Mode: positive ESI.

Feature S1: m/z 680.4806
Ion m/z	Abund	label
383.1403	313	C22H24O4P+
439.2032	577	C26H32O4P+
440.2061	191
495.2657	999	C30H40O4P+ (C12H27N lost)
496.2688	370
551.3282	506	C34H48O4P+ (C8H19N lost)
552.3312	248
607.3912	516	C38H56O4P+ (C4H11N lost)
608.3949	246
663.4535	308	C42H64O4P+ (NH3 lost)
Identity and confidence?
[M+NH4]+ of C42H63O4P, probably Tris(2,4-di-tert-butylphenyl)phosphate, CC(C)(C)c1ccc(OP(=O)(Oc2ccc(C(C)(C)C)cc2C(C)(C)C)Oc2ccc(C(C)(C)C)cc2C(C)(C)C)c(C(C)(C)C)c1. Elutes at 363 s.
Candidates for C42H63O4P [M+NH4]+, with the chance of each: Tris(2,4-di-tert-butylphenyl)phosphate, CC(C)(C)c1ccc(OP(=O)(Oc2ccc(C(C)(C)C)cc2C(C)(C)C)Oc2ccc(C(C)(C)C)cc2C(C)(C)C)c(C(C)(C)C)c1, p=84% | not listed, p=16%

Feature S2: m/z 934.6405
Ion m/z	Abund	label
83.0493	267	C5H7O+
107.0491	299	C7H7O+ hydroxybenzyl
163.1117	577	C11H15O+
219.1745	532	C15H23O+
415.1751	999	C23H27O7+
416.1785	250
471.2375	700	C27H35O7+
527.3002	684	C31H43O7+
528.3035	250
581.2380	240	C32H37O10+
What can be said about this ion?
[M+NH4]+ of C56H84O10, probably CC(C)(C)c1cc(CCC(=O)OCC(CO)(COC(=O)CCc2cc(C(C)(C)C)c(O)c(C(C)(C)C)c2)COC(=O)CCc2cc(C(C)(C)C)c(O)c(C(C)(C)C)c2)cc(C(C)(C)C)c1O. Elutes at 360 s.
Candidates for C56H84O10 [M+NH4]+, with the chance of each: CC(C)(C)c1cc(CCC(=O)OCC(CO)(COC(=O)CCc2cc(C(C)(C)C)c(O)c(C(C)(C)C)c2)COC(=O)CCc2cc(C(C)(C)C)c(O)c(C(C)(C)C)c2)cc(C(C)(C)C)c1O, p=75% | not listed, p=25%

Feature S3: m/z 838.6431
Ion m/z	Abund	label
95.0863	16	C7H11+
109.1021	19	C8H13+
124.0825	15
151.1137	15
197.0428	14	C7H10NaO5+
250.2367	14
405.2834	15	C21H41O7+
500.3275	20
579.6411	13	C40H83O+
838.6382	999	C46H89NNaO10+ precursor
What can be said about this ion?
Tentative composition C46H89NNaO10+. This ion alone may not settle the call. Elutes at 367 s.

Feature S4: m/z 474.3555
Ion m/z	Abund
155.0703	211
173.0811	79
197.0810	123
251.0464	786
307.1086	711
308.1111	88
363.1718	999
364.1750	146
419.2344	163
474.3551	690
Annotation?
No annotation. Elutes at 358 s.

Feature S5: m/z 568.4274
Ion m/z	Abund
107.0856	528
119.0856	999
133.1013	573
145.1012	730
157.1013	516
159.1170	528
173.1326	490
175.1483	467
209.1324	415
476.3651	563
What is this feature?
Low-mass fragments fit 173.1326 C13H17+, 159.1170 C12H15+, 157.1013 C12H13+, 145.1012 C11H13+, 133.1013 C10H13+, 119.0856 C9H11+, 107.0856 C8H11+. Candidate ion formulas, none certain: C36H59NO2P+ 0.08. Elutes at 361 s.

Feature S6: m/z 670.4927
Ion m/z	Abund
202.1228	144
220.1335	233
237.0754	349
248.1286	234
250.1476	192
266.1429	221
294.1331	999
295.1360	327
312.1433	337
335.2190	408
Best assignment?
Unknown. Elutes at 364 s.

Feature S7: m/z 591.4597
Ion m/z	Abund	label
81.0700	79	C6H9+
93.0699	30	C7H9+
95.0856	76	C7H11+
109.1012	46	C8H13+
177.0545	29	C10H9O3+
211.0599	42
277.2159	35	C18H29O2+
335.2188	161	C18H32NaO4+
531.3662	30
591.4614	999	C34H64NaO6+ precursor
Best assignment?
Tentative composition C34H64NaO6+. Elutes at 368 s.

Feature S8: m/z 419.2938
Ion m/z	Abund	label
93.0699	485	C7H9+
105.0701	519	C8H9+
107.0856	520	C8H11+
109.0648	579	C7H9O+
119.0855	999	C9H11+
133.1012	566	C10H13+
145.1031	882
157.1013	575	C12H13+
159.1191	652
165.0910	479	C10H13O2+
What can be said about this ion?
Tentative composition C29H39O2+. Elutes at 356 s.

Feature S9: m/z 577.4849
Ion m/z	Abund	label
81.0700	999	C6H9+
83.0857	464	C6H11+
93.0699	557	C7H9+
95.0855	924	C7H11+
107.0855	410	C8H11+
109.1012	603	C8H13+
121.1011	514	C9H13+
135.1168	487	C10H15+
177.0546	366	C10H9O3+
277.2156	656	C18H29O2+
Identity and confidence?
Tentative composition C36H65O5+. A better scan would help confirm this. Elutes at 369 s.

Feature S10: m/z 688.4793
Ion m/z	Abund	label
81.0700	288	C6H9+
83.0856	104	C6H11+
95.0855	350	C7H11+
109.1012	174	C8H13+
169.0282	113
575.5031	530	C37H67O4+ (CNNaO4 lost)
576.5067	502
577.5104	150
628.4538	149	C36H63NNaO6+ (C2H4O2 lost)
688.4755	999	C38H67NNaO8+ precursor
What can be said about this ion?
Tentative composition C38H67NNaO8+. A better scan would help confirm this. Elutes at 369 s.

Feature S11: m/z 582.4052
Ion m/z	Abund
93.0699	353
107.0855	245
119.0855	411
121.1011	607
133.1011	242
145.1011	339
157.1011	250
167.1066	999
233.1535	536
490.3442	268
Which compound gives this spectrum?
Low-mass fragments fit 157.1011 C12H13+, 145.1011 C11H13+, 133.1011 C10H13+, 121.1011 C9H13+, 119.0855 C9H11+, 107.0855 C8H11+, 93.0699 C7H9+. Candidate ion formulas, none certain: C29H62NO6P2+ 0.16. Elutes at 365 s.

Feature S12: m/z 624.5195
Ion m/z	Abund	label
81.0700	295	C6H9+
95.0855	260	C7H11+
97.1012	262	C7H13+
99.0804	304	C6H11O+
107.0855	263	C8H11+
109.1012	278	C8H13+
125.0961	428	C8H13O+
203.1275	443	C10H19O4+
277.2157	999	C18H29O2+
309.2418	330	C19H33O3+
Annotation?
Ion C37H70NO6+, likely [M+NH4]+ of C37H66O6; structure open. Elutes at 368 s.

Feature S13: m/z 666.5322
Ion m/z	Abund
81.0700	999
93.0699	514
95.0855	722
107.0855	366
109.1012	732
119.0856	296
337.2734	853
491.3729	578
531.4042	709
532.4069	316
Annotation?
Low-mass fragments fit 119.0856 C9H11+, 109.1012 C8H13+, 107.0855 C8H11+, 95.0855 C7H11+, 93.0699 C7H9+, 81.0700 C6H9+. Elutes at 366 s.

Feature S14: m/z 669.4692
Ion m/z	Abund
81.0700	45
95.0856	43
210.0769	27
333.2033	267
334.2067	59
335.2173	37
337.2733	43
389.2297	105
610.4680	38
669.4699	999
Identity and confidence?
Low-mass fragments fit 95.0856 C7H11+, 81.0700 C6H9+. Elutes at 369 s.

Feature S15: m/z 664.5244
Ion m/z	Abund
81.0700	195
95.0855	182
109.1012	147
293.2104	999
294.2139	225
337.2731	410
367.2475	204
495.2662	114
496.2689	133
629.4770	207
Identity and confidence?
Low-mass fragments fit 109.1012 C8H13+, 95.0855 C7H11+, 81.0700 C6H9+. Elutes at 370 s.

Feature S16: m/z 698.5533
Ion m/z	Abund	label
81.0700	353	C6H9+
95.0855	292	C7H11+
109.1012	418	C8H13+
173.1174	201	C9H17O3+
229.1433	442	C12H21O4+
311.2937	724	C20H39O2+
337.2732	999	C21H37O3+
338.2764	217
491.3729	405
531.4042	330
Best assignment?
Ion C40H76NO8+, likely [M+NH4]+ of C40H72O8; structure open. Elutes at 359 s.

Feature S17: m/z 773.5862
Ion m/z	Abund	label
163.1117	52	C11H15O+
184.0733	52
203.1430	76	C14H19O+
219.1744	999	C15H23O+
220.1778	154
249.1270	28
303.1740	46	C22H23O+
305.1900	26
509.3416	25
773.5883	554	C54H77O3+ precursor
Annotation?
Tentative composition C54H77O3+. Elutes at 369 s.

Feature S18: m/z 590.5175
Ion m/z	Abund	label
81.0700	870	C6H9+
95.0855	999	C7H11+
109.1012	452	C8H13+
121.1012	223	C9H13+
123.1168	252	C9H15+
137.1323	193	C10H17+
177.0547	205	C10H9O3+
213.0758	280
293.2461	520	C19H33O2+
335.2189	242
Annotation?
Ion C37H68NO4+, likely [M+NH4]+ of C37H64O4; structure open. Elutes at 364 s.
Candidates for C37H64O4 [M+NH4]+, with the chance of each: octadeca-9,12-dienoyloxymethyl octadeca-9,12-dienoate, CCCCCC=CCC=CCCCCCCCC(=O)OCOC(=O)CCCCCCCC=CCC=CCCCCC, p=6% | CCCCCC=CCC=CCCCCCCCC(=O)OC(C=CCC=CCCCCCC)CCCCCCC(=O)O, p=4% | not listed, p=90%

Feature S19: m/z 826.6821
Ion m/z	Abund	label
81.0700	62	C6H9+
95.0855	57	C7H11+
121.1012	55	C9H13+
250.2525	77	C17H32N+
262.2525	999	C18H32N+
263.2559	198
280.2629	82	C18H34NO+
628.6029	136	C42H78NO2+ (C6H14O7 lost)
629.6097	87	C39H81O5+ (C9H11NO4 lost)
646.6158	63	C42H80NO3+ (C6H12O6 lost)
What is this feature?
Ion C48H92NO9+, likely [M+H]+ of C48H91NO9; structure open. A better scan would help confirm this. Elutes at 371 s.

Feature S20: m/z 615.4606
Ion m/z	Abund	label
93.0699	51	C7H9+
95.0864	48	C7H11+
107.0857	52	C8H11+
109.1011	56	C8H13+
195.0991	165	C9H16NaO3+
213.0793	75
235.1303	205	C12H20NaO3+
335.2189	999	C18H32NaO4+
336.2214	61
615.4609	456	C36H64NaO6+ precursor
Annotation?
Ion C36H64NaO6+, likely [M+Na]+ of C36H64O6; structure open. Likely class: Fatty Acyls. Elutes at 367 s.

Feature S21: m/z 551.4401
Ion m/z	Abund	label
81.0701	869	C6H9+
95.0856	920	C7H11+
109.1013	463	C8H13+
119.0856	390	C9H11+
197.1295	394	C10H17N2O2+
225.1236	999	C11H17N2O3+
277.2158	449	C18H29O2+
337.2485	401	C19H33N2O3+
355.2602	474	C19H35N2O4+ (C13H24O lost)
551.4360	425	C32H59N2O5+ precursor
Annotation?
Tentative composition C32H59N2O5+. A better scan would help confirm this. Elutes at 363 s.

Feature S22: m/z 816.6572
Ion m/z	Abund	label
81.0701	150	C6H9+
95.0855	166	C7H11+
262.2527	584	C18H32N+
280.2630	502	C18H34NO+
298.2736	193	C18H36NO2+
618.5821	194	C40H76NO3+ (C6H14O7 lost)
636.5927	999	C40H78NO4+ (C6H12O6 lost)
637.5959	470
654.6026	230	C40H80NO5+ (C6H10O5 lost)
655.6030	112
What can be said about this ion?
Ion C46H90NO10+, likely [M+H]+ of C46H89NO10; structure open. Elutes at 365 s.

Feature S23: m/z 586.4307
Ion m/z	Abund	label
139.0754	93	C8H11O2+
149.0597	62	C9H9O2+
167.0703	102	C9H11O3+
185.0809	86	C9H13O4+
193.0495	180	C10H9O4+
195.0652	114	C10H11O4+
211.0601	104	C10H11O5+
213.0758	999	C10H13O5+
269.1380	115	C14H21O5+
277.2159	103	C18H29O2+
What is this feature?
Tentative composition C32H60NO8+. Elutes at 365 s.

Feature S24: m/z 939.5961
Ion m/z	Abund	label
163.1138	25
219.1744	263	C15H23O+
220.1776	43
340.1951	19
404.2068	36	C19H32O9+•
422.2254	17
464.2357	18
661.4178	40
662.4230	17
939.5956	999	C56H84NaO10+ precursor
What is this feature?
Tentative composition C56H84NaO10+. Elutes at 361 s.
Candidates for C56H84O10 [M+Na]+, with the chance of each: CC(C)(C)c1cc(CCC(=O)OCC(CO)(COC(=O)CCc2cc(C(C)(C)C)c(O)c(C(C)(C)C)c2)COC(=O)CCc2cc(C(C)(C)C)c(O)c(C(C)(C)C)c2)cc(C(C)(C)C)c1O, p=34% | not listed, p=66%

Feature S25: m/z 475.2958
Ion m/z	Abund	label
155.0703	100
251.0466	928	C12H12O4P+
252.0499	116
307.1087	814	C16H20O4P+ (C12H24 lost)
308.1119	169
362.2302	36
363.1722	999	C20H28O4P+ (C8H16 lost)
364.1755	246
419.2346	140	C24H36O4P+ (C4H8 lost)
420.2378	41
Annotation?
Ion C28H44O4P+, likely [M+H]+ of C28H43O4P; structure open. Likely class: Organic phosphoric acids and derivatives. Elutes at 356 s.
Candidates for C28H43O4P [M+H]+, with the chance of each: bis(2,4-ditert-butylphenyl) hydrogen phosphate, CC(C)(C)c1ccc(OP(=O)(O)Oc2ccc(C(C)(C)C)cc2C(C)(C)C)c(C(C)(C)C)c1, p=30% | bis(2,6-ditert-butylphenyl) hydrogen phosphate, CC(C)(C)c1cccc(C(C)(C)C)c1OP(=O)(O)Oc1c(C(C)(C)C)cccc1C(C)(C)C, p=7% | CC(C)(C)CC(C)(C)c1ccc(OP(=O)(O)Oc2ccc(C(C)(C)CC(C)(C)C)cc2)cc1, p=4% | bis(3,5-ditert-butylphenyl) hydrogen phosphate, CC(C)(C)c1cc(OP(=O)(O)Oc2cc(C(C)(C)C)cc(C(C)(C)C)c2)cc(C(C)(C)C)c1, p=3% | not listed, p=56%

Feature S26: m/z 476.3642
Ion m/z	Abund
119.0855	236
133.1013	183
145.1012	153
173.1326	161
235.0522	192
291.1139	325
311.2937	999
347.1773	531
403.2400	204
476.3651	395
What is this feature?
Low-mass fragments fit 173.1326 C13H17+, 145.1012 C11H13+, 133.1013 C10H13+, 119.0855 C9H11+. Elutes at 360 s.

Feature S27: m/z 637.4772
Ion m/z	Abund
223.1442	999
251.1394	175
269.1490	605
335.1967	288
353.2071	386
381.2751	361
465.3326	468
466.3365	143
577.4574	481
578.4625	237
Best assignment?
Losses from the precursor: C2H4O2 to 577.4574. Candidate ion formulas, none certain: C36H65N2O7+ 0.13. Elutes at 365 s.

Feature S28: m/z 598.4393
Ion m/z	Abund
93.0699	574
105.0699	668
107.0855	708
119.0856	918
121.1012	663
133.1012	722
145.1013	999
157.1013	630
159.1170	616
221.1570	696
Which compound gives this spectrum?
Low-mass fragments fit 159.1170 C12H15+, 157.1013 C12H13+, 145.1013 C11H13+, 133.1012 C10H13+, 121.1012 C9H13+, 119.0856 C9H11+, 107.0855 C8H11+, 105.0699 C8H9+, 93.0699 C7H9+. Elutes at 357 s.

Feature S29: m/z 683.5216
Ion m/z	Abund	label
216.1384	123	C14H18NO+
234.1488	102	C14H20NO2+
244.1331	187	C15H18NO2+
262.1434	163	C15H20NO3+
280.1538	87	C15H22NO4+
290.1382	154	C16H20NO4+
308.1485	999	C16H22NO5+
309.1519	202
326.1595	81	C16H24NO6+
364.2121	89	C20H30NO5+
Best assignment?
Tentative composition C38H71N2O8+. Elutes at 368 s.

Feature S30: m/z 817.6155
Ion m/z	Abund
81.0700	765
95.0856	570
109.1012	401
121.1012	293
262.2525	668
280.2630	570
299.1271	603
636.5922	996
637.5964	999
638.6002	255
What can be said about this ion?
Low-mass fragments fit 121.1012 C9H13+, 109.1012 C8H13+, 95.0856 C7H11+, 81.0700 C6H9+. Elutes at 364 s.

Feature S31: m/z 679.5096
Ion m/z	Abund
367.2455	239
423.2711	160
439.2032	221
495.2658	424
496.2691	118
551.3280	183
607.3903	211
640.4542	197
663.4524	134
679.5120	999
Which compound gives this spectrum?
Tentative composition C38H72NaO8+. This ion alone may not settle the call. Some main peaks are unassigned, so the spectrum may be mixed. Elutes at 371 s.

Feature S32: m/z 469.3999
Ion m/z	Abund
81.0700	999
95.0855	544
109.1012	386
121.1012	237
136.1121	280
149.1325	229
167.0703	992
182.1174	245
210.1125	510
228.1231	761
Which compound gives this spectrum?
Low-mass fragments fit 149.1325 C11H17+, 136.1121 C9H14N+, 121.1012 C9H13+, 109.1012 C8H13+, 95.0855 C7H11+, 81.0700 C6H9+. Candidate ion formulas, none certain: C27H53N2O4+ 0.42. Elutes at 358 s.

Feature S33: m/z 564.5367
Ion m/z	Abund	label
93.0700	73	C7H9+
94.0653	78	C6H8N+
119.0854	85	C9H11+
262.2526	999	C18H32N+
263.2561	240
280.2628	139	C18H34NO+
281.2993	70
282.2781	198	C18H36NO+
310.3092	220	C20H40NO+
546.5247	70	C36H68NO2+ (H2O lost)
Annotation?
Ion C36H70NO3+, likely [M+H]+ of C36H69NO3; structure open. A better scan would help confirm this. Elutes at 362 s.

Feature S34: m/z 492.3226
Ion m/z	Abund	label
251.0465	512	C12H12O4P+
252.0498	78
307.1086	644	C16H20O4P+ (C12H27N lost)
308.1119	123
363.1721	999	C20H28O4P+ (C8H19N lost)
364.1753	252
419.2345	373	C24H36O4P+ (C4H11N lost)
420.2377	110
475.2971	111	C28H44O4P+ (NH3 lost)
476.3004	40
Annotation?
Tentatively bis(2,4-ditert-butylphenyl) hydrogen phosphate, CC(C)(C)c1ccc(OP(=O)(O)Oc2ccc(C(C)(C)C)cc2C(C)(C)C)c(C(C)(C)C)c1 (C28H43O4P, [M+NH4]+). Elutes at 356 s.
Candidates for C28H43O4P [M+NH4]+, with the chance of each: bis(2,4-ditert-butylphenyl) hydrogen phosphate, CC(C)(C)c1ccc(OP(=O)(O)Oc2ccc(C(C)(C)C)cc2C(C)(C)C)c(C(C)(C)C)c1, p=64% | bis(2,6-ditert-butylphenyl) hydrogen phosphate, CC(C)(C)c1cccc(C(C)(C)C)c1OP(=O)(O)Oc1c(C(C)(C)C)cccc1C(C)(C)C, p=4% | bis(3,5-ditert-butylphenyl) hydrogen phosphate, CC(C)(C)c1cc(OP(=O)(O)Oc2cc(C(C)(C)C)cc(C(C)(C)C)c2)cc(C(C)(C)C)c1, p=3% | not listed, p=29%

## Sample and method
Sample origin: Zea mays with Bacillus subtilis
Acquired on: Q-Exactive
Preparation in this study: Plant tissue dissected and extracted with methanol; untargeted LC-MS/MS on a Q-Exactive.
Treatment: Bacillus subtilis inoculation
Material: corn plant tissue
Extract: methanol
Study: Corn-Bacillus Interaction V
